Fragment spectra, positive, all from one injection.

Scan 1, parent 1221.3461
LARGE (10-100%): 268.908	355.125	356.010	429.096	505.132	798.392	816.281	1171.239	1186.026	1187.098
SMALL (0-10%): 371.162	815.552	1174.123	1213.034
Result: Best ion formula, uncertain: C62H61O26+. Much of the strong signal is not assigned to this ion. It comes off at 1338 s.

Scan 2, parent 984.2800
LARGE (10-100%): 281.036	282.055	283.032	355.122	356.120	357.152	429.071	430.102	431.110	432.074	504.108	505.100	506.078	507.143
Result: Reads as siloxane background ion. A better scan would help confirm this. It comes off at 1473 s.

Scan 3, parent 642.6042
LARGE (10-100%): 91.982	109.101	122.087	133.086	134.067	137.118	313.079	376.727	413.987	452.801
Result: Ion C39H80NO5+, likely [M+NH4]+ of C39H76O5; structure open. It comes off at 1495 s.

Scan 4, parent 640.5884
LARGE (10-100%): 255.233 [C16H31O2+]	283.264 [C18H35O2+]	311.296 [C20H39O2+]	640.590 [C39H78NO5+ (precursor)]
Result: Best ion formula, uncertain: C39H78NO5+. It comes off at 1305 s.

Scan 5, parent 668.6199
LARGE (10-100%): 283.241 [C21H31+]	311.259 [C19H35O3+]
Result: Ion C41H82NO5+, likely [M+NH4]+ of C41H78O5; structure open. Likely class: Glycerolipids. It comes off at 1407 s.

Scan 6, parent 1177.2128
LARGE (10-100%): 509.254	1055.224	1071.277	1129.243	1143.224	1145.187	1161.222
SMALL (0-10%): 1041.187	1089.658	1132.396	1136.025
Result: Neutral losses: CH4O to 1145.187, H2S to 1143.224. It comes off at 1373 s.

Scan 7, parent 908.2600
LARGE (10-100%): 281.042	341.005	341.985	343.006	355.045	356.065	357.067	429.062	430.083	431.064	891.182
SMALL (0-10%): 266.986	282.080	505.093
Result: Reads as siloxane background ion. A better scan would help confirm this. It comes off at 1449 s.

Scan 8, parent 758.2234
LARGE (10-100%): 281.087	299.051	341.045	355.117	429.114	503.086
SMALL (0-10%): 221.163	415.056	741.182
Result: Reads as siloxane background ion. A better scan would help confirm this. It comes off at 1355 s.

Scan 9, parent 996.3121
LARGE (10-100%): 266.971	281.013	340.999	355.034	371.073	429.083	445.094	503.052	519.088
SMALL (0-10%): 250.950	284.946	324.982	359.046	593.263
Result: Reads as siloxane background ion. A better scan would help confirm this. It comes off at 1375 s.

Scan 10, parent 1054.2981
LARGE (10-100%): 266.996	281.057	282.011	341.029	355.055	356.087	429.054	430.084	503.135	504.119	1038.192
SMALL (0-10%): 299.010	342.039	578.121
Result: Reads as siloxane background ion. A better scan would help confirm this. It comes off at 1497 s.

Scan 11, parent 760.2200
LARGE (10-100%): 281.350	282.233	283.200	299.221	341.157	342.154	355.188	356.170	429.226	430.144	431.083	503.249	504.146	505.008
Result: Reads as siloxane background ion. A better scan would help confirm this. It comes off at 1356 s.

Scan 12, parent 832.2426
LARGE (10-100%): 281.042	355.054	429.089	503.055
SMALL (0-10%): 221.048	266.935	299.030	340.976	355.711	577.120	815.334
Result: Reads as siloxane background ion. A better scan would help confirm this. It comes off at 1413 s.

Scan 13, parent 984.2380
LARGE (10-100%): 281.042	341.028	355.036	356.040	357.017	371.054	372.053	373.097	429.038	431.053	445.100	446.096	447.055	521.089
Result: Reads as siloxane background ion. A better scan would help confirm this. It comes off at 1309 s.

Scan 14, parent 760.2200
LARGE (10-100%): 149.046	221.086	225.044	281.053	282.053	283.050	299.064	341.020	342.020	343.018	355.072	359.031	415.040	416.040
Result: Low-mass fragments fit 149.046 C6H5N4O+. It comes off at 1356 s.

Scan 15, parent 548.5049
LARGE (10-100%): 107.049 [C7H7O+]	149.060 [C9H9O2+]	163.112 [C11H15O+]
SMALL (0-10%): 121.065	167.071 [C9H11O3+]	205.124	219.174
Result: [M+NH4]+ of C35H62O3; probably Irganox 1076, CCCCCCCCCCCCCCCCCCOC(=O)CCc1cc(C(C)(C)C)c(O)c(C(C)(C)C)c1 or a near isomer. Likely class: Fatty Acyls. It comes off at 1394 s.
Chance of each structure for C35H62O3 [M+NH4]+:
- 0.81 Irganox 1076, CCCCCCCCCCCCCCCCCCOC(=O)CCc1cc(C(C)(C)C)c(O)c(C(C)(C)C)c1
- 0.19 not listed

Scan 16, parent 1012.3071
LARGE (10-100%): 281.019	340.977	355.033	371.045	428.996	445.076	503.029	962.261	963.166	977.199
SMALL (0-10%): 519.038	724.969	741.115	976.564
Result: Reads as siloxane background ion. A better scan would help confirm this. It comes off at 1285 s.

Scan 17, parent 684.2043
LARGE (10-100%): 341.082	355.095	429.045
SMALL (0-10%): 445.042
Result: Reads as siloxane background ion. A better scan would help confirm this. It comes off at 1292 s.

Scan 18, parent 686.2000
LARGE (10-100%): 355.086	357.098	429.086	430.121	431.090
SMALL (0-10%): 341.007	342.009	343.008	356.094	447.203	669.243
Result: Reads as siloxane background ion. A better scan would help confirm this. It comes off at 1302 s.

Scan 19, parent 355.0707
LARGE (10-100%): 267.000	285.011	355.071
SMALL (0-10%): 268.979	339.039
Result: Reads as siloxane background ion. It comes off at 1298 s.

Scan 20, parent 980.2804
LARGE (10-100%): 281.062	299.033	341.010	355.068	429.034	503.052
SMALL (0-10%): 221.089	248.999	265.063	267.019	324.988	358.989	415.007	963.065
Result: Reads as siloxane background ion. A better scan would help confirm this. It comes off at 1471 s.

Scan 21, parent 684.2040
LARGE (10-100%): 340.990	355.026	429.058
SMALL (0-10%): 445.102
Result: Reads as siloxane background ion. A better scan would help confirm this. It comes off at 1300 s.

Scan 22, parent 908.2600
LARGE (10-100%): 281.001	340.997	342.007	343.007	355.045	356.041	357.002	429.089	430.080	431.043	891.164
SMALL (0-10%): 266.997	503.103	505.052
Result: Reads as siloxane background ion. A better scan would help confirm this. It comes off at 1440 s.

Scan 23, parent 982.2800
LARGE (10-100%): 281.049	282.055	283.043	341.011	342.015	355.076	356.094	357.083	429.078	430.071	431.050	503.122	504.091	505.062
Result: Reads as siloxane background ion. A better scan would help confirm this. It comes off at 1471 s.

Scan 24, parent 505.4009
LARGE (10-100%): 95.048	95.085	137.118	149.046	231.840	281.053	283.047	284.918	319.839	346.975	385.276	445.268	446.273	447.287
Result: Best ion formula, uncertain: C30H53N2O4+. A better scan would help confirm this. It comes off at 1320 s.

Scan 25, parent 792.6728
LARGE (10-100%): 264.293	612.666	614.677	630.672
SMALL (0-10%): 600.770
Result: Composition C48H90NO7+; not identified further. A better scan would help confirm this. It comes off at 1400 s.

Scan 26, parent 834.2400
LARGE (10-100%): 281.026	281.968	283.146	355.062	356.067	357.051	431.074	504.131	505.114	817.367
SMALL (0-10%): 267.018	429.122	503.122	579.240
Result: Reads as siloxane background ion. A better scan would help confirm this. It comes off at 1413 s.

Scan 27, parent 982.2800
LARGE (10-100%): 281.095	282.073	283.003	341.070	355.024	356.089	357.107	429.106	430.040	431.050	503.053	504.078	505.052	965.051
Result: Reads as siloxane background ion. A better scan would help confirm this. It comes off at 1481 s.

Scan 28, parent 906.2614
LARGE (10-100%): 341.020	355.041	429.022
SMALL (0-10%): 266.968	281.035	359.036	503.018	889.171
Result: Reads as siloxane background ion. A better scan would help confirm this. It comes off at 1440 s.

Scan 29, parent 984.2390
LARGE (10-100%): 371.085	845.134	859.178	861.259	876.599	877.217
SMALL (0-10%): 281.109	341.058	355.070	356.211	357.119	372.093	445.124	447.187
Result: Reads as siloxane background ion. A better scan would help confirm this. It comes off at 1316 s.

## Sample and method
Organism or sample type: Homo sapiens
Instrument: LTQ Velos ETD
Sample: material: cerebrospinal fluid; clinical group: reference population, no known metabolic disease; method: LC-MS/MS lipidomics, positive mode
Study: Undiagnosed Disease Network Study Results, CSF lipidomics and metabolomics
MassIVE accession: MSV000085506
